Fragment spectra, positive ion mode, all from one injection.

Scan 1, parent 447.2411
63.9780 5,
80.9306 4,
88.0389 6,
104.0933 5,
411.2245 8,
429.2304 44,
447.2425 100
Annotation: Losses from the precursor: H2O to 429.2304. Retention time: 4.9 min.

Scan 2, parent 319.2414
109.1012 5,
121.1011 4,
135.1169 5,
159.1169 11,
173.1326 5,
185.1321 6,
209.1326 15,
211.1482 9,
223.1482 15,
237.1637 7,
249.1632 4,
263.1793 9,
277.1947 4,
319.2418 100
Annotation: Ion formula probably C24H31+. Confidence 0.77. Retention time: 4.9 min.
Fragment ions: 109.1012 C8H13+ | 121.1011 C9H13+ | 135.1169 C10H15+ | 159.1169 C12H15+ | 173.1326 C13H17+ | 185.1321 C14H17+ | 209.1326 C16H17+ | 211.1482 C16H19+ | 223.1482 C17H19+ (loss of C7H12) | 237.1637 C18H21+ (loss of C6H10) | 249.1632 C19H21+ (loss of C5H10) | 263.1793 C20H23+ (loss of C4H8) | 277.1947 C21H25+ (loss of C3H6) | 319.2418 precursor

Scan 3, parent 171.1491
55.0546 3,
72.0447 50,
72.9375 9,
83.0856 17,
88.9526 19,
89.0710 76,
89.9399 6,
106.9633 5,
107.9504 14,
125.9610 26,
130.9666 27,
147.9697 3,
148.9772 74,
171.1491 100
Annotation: Tentatively 3-Cyclohexyl-1,1-dimethylurea, CN(C)C(=O)NC1CCCCC1 (C9H18N2O, [M+H]+). Retention time: 5.1 min.

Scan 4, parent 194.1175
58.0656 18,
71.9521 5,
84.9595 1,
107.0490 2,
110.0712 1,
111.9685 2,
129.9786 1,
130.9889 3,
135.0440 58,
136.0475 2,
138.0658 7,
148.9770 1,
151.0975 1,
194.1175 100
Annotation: Ion C11H16NO2+, likely [M]+ of C11H16NO2; structure open. This scan alone may not settle the call. Confidence 0.76. Retention time: 4.9 min.
Fragment ions: 58.0656 C3H8N+ | 135.0440 C8H7O2+ (loss of C3H9N) | 194.1175 precursor
Chance of each structure for C11H16NO2 [M]+: (4-carboxyphenyl)methyl-trimethylazanium, C[N+](C)(C)Cc1ccc(C(=O)O)cc1 0.43 | (3-carboxyphenyl)methyl-trimethylazanium, C[N+](C)(C)Cc1cccc(C(=O)O)c1 0.03 | other 0.54

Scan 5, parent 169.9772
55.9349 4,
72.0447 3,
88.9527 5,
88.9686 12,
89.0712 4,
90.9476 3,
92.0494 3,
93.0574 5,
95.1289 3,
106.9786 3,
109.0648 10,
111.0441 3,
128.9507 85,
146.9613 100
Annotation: Reads as inorganic or metal-containing ion. Confidence 0.80. Retention time: 5.2 min.

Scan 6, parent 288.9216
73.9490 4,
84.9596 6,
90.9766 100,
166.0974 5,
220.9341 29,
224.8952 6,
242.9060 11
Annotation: Reads as inorganic or metal-containing ion. This scan alone may not settle the call. Confidence 0.78. Retention time: 5.2 min.

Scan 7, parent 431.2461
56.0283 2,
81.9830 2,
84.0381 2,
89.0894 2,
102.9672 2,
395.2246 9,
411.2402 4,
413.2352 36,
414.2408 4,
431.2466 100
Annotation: Losses from the precursor: H2O to 413.2352, HF to 411.2402, 2 H2O to 395.2246. Retention time: 5.1 min.

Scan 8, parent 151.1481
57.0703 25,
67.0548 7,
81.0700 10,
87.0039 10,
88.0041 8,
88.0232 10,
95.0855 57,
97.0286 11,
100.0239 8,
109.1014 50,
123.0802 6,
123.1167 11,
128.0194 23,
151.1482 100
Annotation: Ion formula probably C11H19+. The call may need more than this one scan. Confidence 0.84. Retention time: 4.8 min.
Fragment ions: 57.0703 C4H9+ (loss of C7H10) | 67.0548 C5H7+ (loss of C6H12) | 81.0700 C6H9+ (loss of C5H10) | 95.0855 C7H11+ (loss of C4H8) | 109.1014 C8H13+ (loss of C3H6) | 123.1167 C9H15+ (loss of C2H4) | 151.1482 precursor

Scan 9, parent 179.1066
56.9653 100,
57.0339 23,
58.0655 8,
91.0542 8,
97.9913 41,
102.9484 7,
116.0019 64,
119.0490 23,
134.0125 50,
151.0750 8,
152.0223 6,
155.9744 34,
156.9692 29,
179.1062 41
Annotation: Ion formula probably C11H15O2+. This scan alone may not settle the call. Some main peaks are unassigned, so the spectrum may be mixed. Retention time: 5.1 min.

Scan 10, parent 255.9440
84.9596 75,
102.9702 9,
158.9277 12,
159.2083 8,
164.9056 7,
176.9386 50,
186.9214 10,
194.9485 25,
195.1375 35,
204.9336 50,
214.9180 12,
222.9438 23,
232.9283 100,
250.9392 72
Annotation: Reads as inorganic or metal-containing ion. Confidence 0.80. Retention time: 5.0 min.

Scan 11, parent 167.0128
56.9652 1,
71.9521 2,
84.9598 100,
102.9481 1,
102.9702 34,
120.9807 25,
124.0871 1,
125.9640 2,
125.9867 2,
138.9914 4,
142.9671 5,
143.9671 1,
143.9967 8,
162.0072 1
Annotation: Reads as inorganic or metal-containing ion. Confidence 0.80. Retention time: 5.2 min.

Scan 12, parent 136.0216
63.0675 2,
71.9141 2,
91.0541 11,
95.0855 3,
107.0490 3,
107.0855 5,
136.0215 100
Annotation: Ion formula probably C7H6NS+. Retention time: 4.9 min.

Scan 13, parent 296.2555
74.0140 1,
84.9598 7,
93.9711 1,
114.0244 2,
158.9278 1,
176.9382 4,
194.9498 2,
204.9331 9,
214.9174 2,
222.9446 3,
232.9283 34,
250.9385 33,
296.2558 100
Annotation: Reads as inorganic or metal-containing ion. Confidence 0.80. Retention time: 5.0 min.

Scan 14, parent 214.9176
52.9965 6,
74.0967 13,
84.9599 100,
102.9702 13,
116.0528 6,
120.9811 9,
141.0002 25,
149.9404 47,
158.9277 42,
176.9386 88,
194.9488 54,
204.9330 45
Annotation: Reads as inorganic or metal-containing ion. Confidence 0.80. Retention time: 5.0 min.

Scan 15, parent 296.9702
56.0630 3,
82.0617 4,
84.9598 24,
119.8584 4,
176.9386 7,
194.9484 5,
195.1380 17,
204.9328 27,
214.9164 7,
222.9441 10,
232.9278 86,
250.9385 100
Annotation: Reads as inorganic or metal-containing ion. Confidence 0.80. Retention time: 4.8 min.

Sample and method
Mass spectrometer: Q Exactive
Preparation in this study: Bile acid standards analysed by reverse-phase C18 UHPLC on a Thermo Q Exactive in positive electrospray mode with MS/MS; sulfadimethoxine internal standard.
Run type: standard
Method: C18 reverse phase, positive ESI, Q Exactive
Data set: ONR Primary Bile acids
Tags: GNPS, Metabolomics, Bile acids
